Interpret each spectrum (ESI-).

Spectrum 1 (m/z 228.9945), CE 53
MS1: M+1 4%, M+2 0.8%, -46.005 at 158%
strong (>30%): 68.996 [CF3-] 112.987
medium (5-30%): 182.990 [C3HF6O2- (CH2O2 lost)]
Annotation: Best ion formula, uncertain: C4H3F6O4-. Retention time: 12.0 min.

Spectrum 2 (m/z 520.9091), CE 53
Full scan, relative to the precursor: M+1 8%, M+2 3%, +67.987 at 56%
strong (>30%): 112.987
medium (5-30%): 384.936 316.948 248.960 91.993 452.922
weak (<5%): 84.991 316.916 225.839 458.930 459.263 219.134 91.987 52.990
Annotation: Reads as inorganic or metal-containing ion. Retention time: 11.7 min.

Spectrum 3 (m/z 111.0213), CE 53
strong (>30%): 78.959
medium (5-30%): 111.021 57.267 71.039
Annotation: Reads as inorganic or metal-containing ion. This scan alone may not settle the call. Retention time: 11.9 min.

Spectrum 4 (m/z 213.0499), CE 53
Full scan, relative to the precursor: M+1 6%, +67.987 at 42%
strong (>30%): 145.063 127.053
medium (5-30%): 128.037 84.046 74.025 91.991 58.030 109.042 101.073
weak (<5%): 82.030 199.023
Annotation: Low-mass fragments fit 74.025 C2H4NO2-, 58.030 C2H4NO-. Retention time: 11.8 min.

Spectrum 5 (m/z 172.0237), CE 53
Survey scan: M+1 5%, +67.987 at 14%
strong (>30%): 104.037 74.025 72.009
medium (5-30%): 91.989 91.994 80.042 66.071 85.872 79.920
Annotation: Low-mass fragments fit 74.025 C2H4NO2-, 72.009 C2H2NO2-. Retention time: 12.0 min.

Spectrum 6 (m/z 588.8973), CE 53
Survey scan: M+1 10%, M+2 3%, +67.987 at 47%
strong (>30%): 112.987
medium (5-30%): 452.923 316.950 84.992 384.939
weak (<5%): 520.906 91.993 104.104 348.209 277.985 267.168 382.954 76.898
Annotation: Reads as inorganic or metal-containing ion. Retention time: 11.7 min.

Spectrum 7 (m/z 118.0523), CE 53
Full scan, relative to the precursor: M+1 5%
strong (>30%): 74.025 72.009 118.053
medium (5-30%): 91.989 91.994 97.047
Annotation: Low-mass fragments fit 74.025 C2H4NO2-, 72.009 C2H2NO2-. Retention time: 11.9 min.

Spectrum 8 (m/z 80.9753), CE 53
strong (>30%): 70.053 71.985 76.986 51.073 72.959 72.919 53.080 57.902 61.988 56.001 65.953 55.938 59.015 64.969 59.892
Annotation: Reads as inorganic or metal-containing ion. Retention time: 11.9 min.

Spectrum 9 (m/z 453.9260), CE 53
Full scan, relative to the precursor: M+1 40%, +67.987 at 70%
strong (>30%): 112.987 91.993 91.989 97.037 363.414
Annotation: Reads as inorganic or metal-containing ion. This scan alone may not settle the call. Retention time: 11.8 min.

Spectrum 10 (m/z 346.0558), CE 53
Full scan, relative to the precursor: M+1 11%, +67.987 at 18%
strong (>30%): 78.959 [O3P- metaphosphate]
medium (5-30%): 346.057 [C10H13N5O7P- (precursor)] 134.049
weak (<5%): 96.971 107.037 91.991 100.864 91.939 124.136 55.944
Annotation: Likely adenosine 5'-monophosphate, Nc1ncnc2c1ncn2C1OC(COP(=O)(O)O)C(O)C1O (C10H14N5O7P, [M-H]-). Retention time: 12.0 min.
Structure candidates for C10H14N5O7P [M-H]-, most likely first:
  0.83 adenosine 5'-monophosphate, Nc1ncnc2c1ncn2C1OC(COP(=O)(O)O)C(O)C1O
  0.17 none of these

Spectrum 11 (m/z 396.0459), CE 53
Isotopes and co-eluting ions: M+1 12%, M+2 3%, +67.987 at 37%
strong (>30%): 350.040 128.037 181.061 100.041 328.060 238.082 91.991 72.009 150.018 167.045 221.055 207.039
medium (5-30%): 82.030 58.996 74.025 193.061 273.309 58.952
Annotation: Probably not a sample metabolite as such: magnesium adduct ion, MgC14H15N3O7Cl-. Retention time: 11.7 min.

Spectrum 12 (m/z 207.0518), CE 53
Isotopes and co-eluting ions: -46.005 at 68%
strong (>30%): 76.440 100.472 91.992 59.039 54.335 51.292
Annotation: Best ion formula, uncertain: C7H11O7-. This scan alone may not settle the call. Much of the strong signal is not assigned to this ion. Retention time: 11.9 min.

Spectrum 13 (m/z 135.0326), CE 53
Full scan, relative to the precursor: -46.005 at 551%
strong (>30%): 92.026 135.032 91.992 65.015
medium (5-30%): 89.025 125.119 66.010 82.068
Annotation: Precursor loses HNCO to 92.026. Retention time: 11.8 min.

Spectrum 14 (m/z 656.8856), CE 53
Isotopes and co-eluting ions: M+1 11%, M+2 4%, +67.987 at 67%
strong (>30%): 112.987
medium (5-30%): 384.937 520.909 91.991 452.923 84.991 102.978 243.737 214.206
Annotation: Reads as inorganic or metal-containing ion. Retention time: 11.7 min.

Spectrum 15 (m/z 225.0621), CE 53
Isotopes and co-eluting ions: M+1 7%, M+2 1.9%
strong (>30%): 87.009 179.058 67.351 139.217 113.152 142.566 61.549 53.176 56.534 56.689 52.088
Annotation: Best ion formula, uncertain: C7H13O8-. Much of the strong signal is not assigned to this ion. Retention time: 11.7 min.

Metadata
Organism: Mus musculus
Instrument: Thermo Q Exactive Orbitrap
Time: 4 h after injection
Treatment: intracerebroventricular leptin
Dose: 3 µg per mouse
Material: duodenum intestinal content
Sample metadata: chromatography: HILIC; Merck SeQuant ZIC-HILIC (150 x 2.1 mm, 5 µm); treatment group: Leptin
Study: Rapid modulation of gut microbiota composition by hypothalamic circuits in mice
